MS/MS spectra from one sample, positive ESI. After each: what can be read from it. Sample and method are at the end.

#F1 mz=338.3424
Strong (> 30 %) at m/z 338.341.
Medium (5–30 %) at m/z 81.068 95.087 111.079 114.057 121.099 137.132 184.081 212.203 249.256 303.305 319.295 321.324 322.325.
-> Tentative composition C22H44NO+. Eluted at 7.9 min.

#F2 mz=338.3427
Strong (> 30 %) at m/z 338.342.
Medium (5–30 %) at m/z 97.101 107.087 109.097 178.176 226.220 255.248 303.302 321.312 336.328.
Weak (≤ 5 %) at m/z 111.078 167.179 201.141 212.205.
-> Composition C22H44NO+; not identified further. Eluted at 7.9 min.

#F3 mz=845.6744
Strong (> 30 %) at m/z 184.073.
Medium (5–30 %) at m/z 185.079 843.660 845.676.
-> Likely formula C47H90NO8P ([M+NH4]+, ion C47H94N2O8P+). (p = 0.79). Eluted at 7.9 min.
Annotated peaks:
  m/z 184.073 C5H15NO4P+
  m/z 845.676 C47H94N2O8P+ (precursor)

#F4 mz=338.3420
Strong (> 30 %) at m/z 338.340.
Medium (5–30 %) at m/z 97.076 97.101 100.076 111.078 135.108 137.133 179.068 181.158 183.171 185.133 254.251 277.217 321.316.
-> Tentative composition C22H44NO+. Eluted at 8.0 min.

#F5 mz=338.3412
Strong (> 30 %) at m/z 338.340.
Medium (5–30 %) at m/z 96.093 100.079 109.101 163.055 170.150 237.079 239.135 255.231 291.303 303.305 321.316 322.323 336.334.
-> Tentative composition C22H44NO+. Eluted at 8.0 min.

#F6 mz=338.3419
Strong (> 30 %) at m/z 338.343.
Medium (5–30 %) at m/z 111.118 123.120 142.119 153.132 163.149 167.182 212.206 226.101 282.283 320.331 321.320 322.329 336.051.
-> Composition C22H44NO+; not identified further. Eluted at 8.0 min.

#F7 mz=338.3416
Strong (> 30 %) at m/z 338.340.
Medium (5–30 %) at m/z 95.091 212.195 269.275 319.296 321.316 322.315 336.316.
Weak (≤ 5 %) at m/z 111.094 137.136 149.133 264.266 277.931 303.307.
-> Likely formula C22H43NO ([M+H]+, ion C22H44NO+). Eluted at 8.0 min.

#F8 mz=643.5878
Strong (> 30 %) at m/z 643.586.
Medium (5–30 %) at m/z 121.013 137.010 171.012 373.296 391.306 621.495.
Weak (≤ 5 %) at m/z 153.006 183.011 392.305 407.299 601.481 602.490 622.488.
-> Tentative composition C39H79O6+. Eluted at 8.1 min.

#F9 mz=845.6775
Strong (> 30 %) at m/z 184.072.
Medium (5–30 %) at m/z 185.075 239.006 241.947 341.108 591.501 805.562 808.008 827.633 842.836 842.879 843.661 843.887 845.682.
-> Tentative composition C47H94N2O8P+. Eluted at 8.1 min.
Annotated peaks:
  m/z 184.072 C5H15NO4P+
  m/z 591.501 C37H67O5+
  m/z 845.682 C47H94N2O8P+ (precursor)

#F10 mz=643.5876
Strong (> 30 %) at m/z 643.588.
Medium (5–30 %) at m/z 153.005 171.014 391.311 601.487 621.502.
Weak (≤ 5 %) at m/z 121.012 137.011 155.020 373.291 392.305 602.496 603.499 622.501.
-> Tentative composition C39H79O6+. A better scan would help confirm this. Eluted at 8.1 min.

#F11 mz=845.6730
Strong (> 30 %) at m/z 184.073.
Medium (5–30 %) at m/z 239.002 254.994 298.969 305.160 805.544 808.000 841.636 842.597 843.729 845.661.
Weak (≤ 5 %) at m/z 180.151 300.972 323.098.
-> Tentative composition C47H94N2O8P+. Eluted at 8.2 min.
Annotated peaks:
  m/z 184.073 C5H15NO4P+

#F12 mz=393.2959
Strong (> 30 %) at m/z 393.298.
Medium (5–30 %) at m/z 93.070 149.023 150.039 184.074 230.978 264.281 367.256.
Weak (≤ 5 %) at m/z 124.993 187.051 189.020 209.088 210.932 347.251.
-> No annotation. Eluted at 8.2 min.

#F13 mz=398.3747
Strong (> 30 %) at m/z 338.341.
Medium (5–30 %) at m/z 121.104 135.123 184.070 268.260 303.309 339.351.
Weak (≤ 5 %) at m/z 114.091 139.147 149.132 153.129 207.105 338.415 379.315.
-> Candidate ion formulas, none certain: C23H48N3O2+ (47% of fragment height). Eluted at 8.2 min.

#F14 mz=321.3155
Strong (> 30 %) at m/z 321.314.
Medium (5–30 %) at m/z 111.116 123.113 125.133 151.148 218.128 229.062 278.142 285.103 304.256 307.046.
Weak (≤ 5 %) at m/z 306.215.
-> Composition C22H41O+; not identified further. Eluted at 8.2 min.

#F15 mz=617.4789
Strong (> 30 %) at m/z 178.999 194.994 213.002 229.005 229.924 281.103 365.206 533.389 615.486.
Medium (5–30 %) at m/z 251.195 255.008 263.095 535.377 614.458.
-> Tentative composition C38H65O6+. Much of the strong signal is not assigned to this ion. Eluted at 8.3 min.

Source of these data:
Acquired on: maXis
Method: C18 reverse phase, ESI positive, maXis
Run type: blank
Dataset: Children Saliva
